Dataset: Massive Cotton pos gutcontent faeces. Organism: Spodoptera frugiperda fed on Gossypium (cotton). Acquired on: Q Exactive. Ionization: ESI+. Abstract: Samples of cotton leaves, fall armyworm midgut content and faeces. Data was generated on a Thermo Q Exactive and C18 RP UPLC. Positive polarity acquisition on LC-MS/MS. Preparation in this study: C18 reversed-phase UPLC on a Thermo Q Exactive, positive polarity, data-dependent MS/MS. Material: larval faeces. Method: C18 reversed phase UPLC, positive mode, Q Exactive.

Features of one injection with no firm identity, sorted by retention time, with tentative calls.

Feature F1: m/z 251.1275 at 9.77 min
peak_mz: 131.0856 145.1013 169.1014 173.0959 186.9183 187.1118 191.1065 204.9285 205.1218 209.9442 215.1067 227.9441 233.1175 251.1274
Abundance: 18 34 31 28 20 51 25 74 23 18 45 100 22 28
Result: The ion is C14H19O4+. (p = 0.98).
Peak formulas, by exact mass: 251.1274: C14H19O4+ precursor | 233.1175: C14H17O3+ (loss of H2O) | 215.1067: C14H15O2+ (loss of 2 H2O) | 191.1065: C12H15O2+ (loss of C2H4O2) | 187.1118: C13H15O+ (loss of CH2O2 + H2O) | 173.0959: C12H13O+ (loss of C2H6O3) | 169.1014: C13H13+ (loss of CH6O4) | 145.1013: C11H13+ | 131.0856: C10H11+

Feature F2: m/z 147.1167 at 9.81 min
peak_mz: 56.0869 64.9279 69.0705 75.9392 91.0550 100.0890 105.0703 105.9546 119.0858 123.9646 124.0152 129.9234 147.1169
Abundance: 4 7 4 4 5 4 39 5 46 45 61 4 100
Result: Tentative composition C11H15+.

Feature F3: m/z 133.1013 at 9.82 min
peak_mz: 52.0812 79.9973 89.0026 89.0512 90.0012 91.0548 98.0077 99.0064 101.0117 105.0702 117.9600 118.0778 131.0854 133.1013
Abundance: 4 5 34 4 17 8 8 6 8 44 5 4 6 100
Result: The ion is C10H13+.

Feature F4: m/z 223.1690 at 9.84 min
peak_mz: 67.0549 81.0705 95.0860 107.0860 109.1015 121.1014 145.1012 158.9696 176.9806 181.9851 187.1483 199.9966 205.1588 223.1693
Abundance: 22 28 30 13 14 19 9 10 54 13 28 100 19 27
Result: The ion is C14H23O2+.

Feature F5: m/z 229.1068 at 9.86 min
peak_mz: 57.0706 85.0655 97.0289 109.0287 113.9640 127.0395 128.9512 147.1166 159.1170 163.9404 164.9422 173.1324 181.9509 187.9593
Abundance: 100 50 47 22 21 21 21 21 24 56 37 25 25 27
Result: Tentative composition C11H17O5+.

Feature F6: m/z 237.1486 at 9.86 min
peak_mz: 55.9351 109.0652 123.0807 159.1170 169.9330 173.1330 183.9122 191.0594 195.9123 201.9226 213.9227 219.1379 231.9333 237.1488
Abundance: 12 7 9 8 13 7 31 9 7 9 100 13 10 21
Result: The ion is C14H21O3+. Another ion of the same compound would help confirm this. Much of the strong signal is not assigned to this ion.

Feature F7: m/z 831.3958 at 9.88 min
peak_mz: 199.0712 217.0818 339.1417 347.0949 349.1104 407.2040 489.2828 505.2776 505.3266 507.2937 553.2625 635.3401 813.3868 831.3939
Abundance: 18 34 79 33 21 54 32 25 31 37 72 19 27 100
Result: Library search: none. No confident formula. Losses from the precursor: H2O to 813.3868, C12H20O10 to 507.2937.

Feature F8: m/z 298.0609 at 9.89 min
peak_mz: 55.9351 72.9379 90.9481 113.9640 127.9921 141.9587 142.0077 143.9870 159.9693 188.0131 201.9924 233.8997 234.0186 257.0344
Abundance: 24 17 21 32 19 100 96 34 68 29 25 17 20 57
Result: Reads as inorganic or metal-containing ion. (p = 0.80)

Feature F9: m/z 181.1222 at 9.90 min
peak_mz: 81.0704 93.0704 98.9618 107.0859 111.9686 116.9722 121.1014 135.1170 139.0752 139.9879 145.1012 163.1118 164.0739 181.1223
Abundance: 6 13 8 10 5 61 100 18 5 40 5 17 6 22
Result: [M+H]+ of C11H16O2; probably Dihydroactinidiolide, CC1(C)CCCC2(C)OC(=O)C=C12 or a near isomer. (p = 0.81).
Candidates for C11H16O2 [M+H]+, with the chance of each: Dihydroactinidiolide, CC1(C)CCCC2(C)OC(=O)C=C12 40% | none of these 60%
Peak formulas, by exact mass: 181.1223: C11H17O2+ precursor | 163.1118: C11H15O+ (loss of H2O) | 145.1012: C11H13+ (loss of 2 H2O) | 139.0752: C8H11O2+ (loss of C3H6) | 135.1170: C10H15+ (loss of CH2O2) | 121.1014: C9H13+ (loss of C2H4O2) | 107.0859: C8H11+ (loss of C3H6O2) | 93.0704: C7H9+ (loss of C4H8O2) | 81.0704: C6H9+

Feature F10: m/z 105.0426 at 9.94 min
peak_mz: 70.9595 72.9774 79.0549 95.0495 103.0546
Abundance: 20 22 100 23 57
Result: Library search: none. No confident formula.

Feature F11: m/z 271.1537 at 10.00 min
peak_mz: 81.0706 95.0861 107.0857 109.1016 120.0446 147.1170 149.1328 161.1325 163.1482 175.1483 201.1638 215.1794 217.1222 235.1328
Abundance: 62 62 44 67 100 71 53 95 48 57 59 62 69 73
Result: The ion is C14H23O5+. Another ion of the same compound would help confirm this. (p = 0.96).
Peak formulas, by exact mass: 235.1328: C14H19O3+ (loss of 2 H2O) | 217.1222: C14H17O2+ (loss of 3 H2O) | 175.1483: C13H19+ (loss of CH4O5) | 163.1482: C12H19+ | 161.1325: C12H17+ | 149.1328: C11H17+ | 147.1170: C11H15+ | 109.1016: C8H13+ | 107.0857: C8H11+ | 95.0861: C7H11+ | 81.0706: C6H9+

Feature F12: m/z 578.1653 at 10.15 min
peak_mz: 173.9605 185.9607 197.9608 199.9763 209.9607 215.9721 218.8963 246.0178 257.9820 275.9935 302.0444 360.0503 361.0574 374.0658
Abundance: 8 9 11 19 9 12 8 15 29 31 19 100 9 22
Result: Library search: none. Tentative formulas, best first: C22H32N3O13S+ (score 0.43, explains 96%).

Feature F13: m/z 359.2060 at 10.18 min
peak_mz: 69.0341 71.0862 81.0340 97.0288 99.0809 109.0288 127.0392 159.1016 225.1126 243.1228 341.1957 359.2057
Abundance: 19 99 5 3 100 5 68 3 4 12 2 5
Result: The ion is C18H31O7+. This scan alone may not settle the call. (p = 0.94).
Peak formulas, by exact mass: 359.2057: C18H31O7+ precursor | 243.1228: C12H19O5+ | 225.1126: C12H17O4+ | 127.0392: C6H7O3+ | 109.0288: C6H5O2+ | 99.0809: C6H11O+ | 81.0340: C5H5O+ | 71.0862: C5H11+ | 69.0341: C4H5O+

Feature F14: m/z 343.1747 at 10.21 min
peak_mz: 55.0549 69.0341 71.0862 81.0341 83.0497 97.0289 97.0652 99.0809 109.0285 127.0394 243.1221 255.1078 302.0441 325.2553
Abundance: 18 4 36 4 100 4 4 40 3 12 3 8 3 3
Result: Tentative composition C17H27O7+. (p = 0.86).
Peak formulas, by exact mass: 127.0394: C6H7O3+ | 99.0809: C6H11O+ | 83.0497: C5H7O+ | 71.0862: C5H11+ | 55.0549: C4H7+

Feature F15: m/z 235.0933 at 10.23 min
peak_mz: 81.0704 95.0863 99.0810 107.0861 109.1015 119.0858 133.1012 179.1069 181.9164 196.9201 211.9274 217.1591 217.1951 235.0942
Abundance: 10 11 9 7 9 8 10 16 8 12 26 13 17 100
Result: C11H16NaO4+; most likely C11H16O4 as [M+Na]+. No structure assigned. Another ion of the same compound would help confirm this. (p = 0.82).
Peak formulas, by exact mass: 235.0942: C11H16NaO4+ precursor | 133.1012: C10H13+ | 119.0858: C9H11+ | 109.1015: C8H13+ | 107.0861: C8H11+ | 99.0810: C6H11O+ | 95.0863: C7H11+ | 81.0704: C6H9+

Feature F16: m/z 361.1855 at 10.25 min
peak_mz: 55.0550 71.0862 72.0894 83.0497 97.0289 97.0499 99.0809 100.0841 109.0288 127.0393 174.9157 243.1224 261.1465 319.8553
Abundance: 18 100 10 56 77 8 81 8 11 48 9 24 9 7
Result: Tentative composition C17H29O8+. (p = 0.79).
Peak formulas, by exact mass: 127.0393: C6H7O3+ | 109.0288: C6H5O2+ | 99.0809: C6H11O+ | 97.0289: C5H5O2+ | 83.0497: C5H7O+ | 71.0862: C5H11+ | 55.0550: C4H7+

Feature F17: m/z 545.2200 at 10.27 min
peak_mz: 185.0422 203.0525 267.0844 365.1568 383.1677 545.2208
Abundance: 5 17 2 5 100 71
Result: Tentative composition C23H38NaO13+. (p = 0.87).
Peak formulas, by exact mass: 545.2208: C23H38NaO13+ precursor | 383.1677: C17H28NaO8+ | 365.1568: C17H26NaO7+ | 203.0525: C6H12NaO6+ | 185.0422: C6H10NaO5+

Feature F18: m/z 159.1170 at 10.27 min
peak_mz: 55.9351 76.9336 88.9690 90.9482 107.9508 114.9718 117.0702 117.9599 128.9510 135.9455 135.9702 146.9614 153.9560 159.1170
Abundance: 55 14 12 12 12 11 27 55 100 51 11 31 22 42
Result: Reads as inorganic or metal-containing ion. This scan alone may not settle the call. (p = 0.78)

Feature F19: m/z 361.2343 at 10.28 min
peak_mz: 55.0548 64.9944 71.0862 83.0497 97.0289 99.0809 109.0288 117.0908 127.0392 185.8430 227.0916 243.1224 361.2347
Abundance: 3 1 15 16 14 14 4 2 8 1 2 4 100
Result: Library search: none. Tentative formulas, best first: C20H34NaO4+ (score 0.37, explains 80%); C17H33N2O6+ (score 0.18, explains 80%). By mass alone: 127.0392 C6H7O3+, 109.0288 C6H5O2+, 99.0809 C6H11O+, 97.0289 C5H5O2+, 83.0497 C5H7O+, 71.0862 C5H11+, 55.0548 C4H7+.

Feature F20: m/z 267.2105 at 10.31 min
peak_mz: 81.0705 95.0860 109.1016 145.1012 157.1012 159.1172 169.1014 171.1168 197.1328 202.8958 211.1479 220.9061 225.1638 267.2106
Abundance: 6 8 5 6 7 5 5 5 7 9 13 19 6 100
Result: The ion is C20H27+. (p = 1.00).
Peak formulas, by exact mass: 267.2106: C20H27+ precursor | 225.1638: C17H21+ (loss of C3H6) | 211.1479: C16H19+ (loss of C4H8) | 197.1328: C15H17+ (loss of C5H10) | 171.1168: C13H15+ (loss of C7H12) | 169.1014: C13H13+ (loss of C7H14) | 159.1172: C12H15+ | 157.1012: C12H13+ | 145.1012: C11H13+ | 109.1016: C8H13+ | 95.0860: C7H11+ | 81.0705: C6H9+

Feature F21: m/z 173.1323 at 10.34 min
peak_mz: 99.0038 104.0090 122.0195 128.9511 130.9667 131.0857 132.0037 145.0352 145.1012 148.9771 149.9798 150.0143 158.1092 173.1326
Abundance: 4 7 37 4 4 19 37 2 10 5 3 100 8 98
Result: Tentative composition C13H17+. May be an in-source fragment. Much of the strong signal is not assigned to this ion.

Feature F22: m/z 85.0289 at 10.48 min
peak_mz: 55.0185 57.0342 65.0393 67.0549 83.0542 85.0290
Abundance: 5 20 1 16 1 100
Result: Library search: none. No confident formula. Losses from the precursor: CO to 57.0342, CH2O to 55.0185. By mass alone: 57.0342 C3H5O+, 55.0185 C3H3O+.

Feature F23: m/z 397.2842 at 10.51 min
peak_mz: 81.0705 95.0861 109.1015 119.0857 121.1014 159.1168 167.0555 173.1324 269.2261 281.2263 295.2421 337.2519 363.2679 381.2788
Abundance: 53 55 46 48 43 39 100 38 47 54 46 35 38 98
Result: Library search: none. No confident formula. By mass alone: 173.1324 C13H17+, 159.1168 C12H15+, 121.1014 C9H13+, 119.0857 C9H11+, 109.1015 C8H13+, 95.0861 C7H11+, 81.0705 C6H9+.

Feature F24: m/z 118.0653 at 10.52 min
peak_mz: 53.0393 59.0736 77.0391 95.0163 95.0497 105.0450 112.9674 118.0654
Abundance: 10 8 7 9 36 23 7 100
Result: Tentative composition C8H8N+.

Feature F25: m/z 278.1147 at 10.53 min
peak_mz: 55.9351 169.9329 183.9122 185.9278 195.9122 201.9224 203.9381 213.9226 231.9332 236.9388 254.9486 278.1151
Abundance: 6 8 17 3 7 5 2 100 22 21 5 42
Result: The ion is C16H17NNaO2+. Another ion of the same compound would help confirm this. Much of the strong signal is not assigned to this ion.

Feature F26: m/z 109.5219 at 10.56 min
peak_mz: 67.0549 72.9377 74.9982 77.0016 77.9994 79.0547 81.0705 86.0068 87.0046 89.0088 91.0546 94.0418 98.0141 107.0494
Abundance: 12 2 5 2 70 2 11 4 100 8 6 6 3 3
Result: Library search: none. No confident formula.

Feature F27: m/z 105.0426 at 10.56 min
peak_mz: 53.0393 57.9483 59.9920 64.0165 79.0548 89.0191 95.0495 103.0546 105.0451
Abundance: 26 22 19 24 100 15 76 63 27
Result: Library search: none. No confident formula. By mass alone: 53.0393 C4H5+.

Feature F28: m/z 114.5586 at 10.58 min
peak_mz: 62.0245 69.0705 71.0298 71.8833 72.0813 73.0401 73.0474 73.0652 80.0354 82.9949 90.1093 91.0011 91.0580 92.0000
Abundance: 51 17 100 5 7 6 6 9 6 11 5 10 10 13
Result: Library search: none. No confident formula.

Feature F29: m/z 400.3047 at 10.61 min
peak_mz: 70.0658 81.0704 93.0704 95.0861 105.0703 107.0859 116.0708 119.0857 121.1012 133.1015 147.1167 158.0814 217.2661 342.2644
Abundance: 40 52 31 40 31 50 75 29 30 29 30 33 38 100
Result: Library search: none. Tentative formulas, best first: C22H42NO5+ (score 0.37, explains 78%). By mass alone: 158.0814 C7H12NO3+, 147.1167 C11H15+, 133.1015 C10H13+, 121.1012 C9H13+, 119.0857 C9H11+, 116.0708 C5H10NO2+, 107.0859 C8H11+, 105.0703 C8H9+, 95.0861 C7H11+, 93.0704 C7H9+, 81.0704 C6H9+, 70.0658 C4H8N+. Often a marker: 70.0658 (proline immonium); isomers are possible.
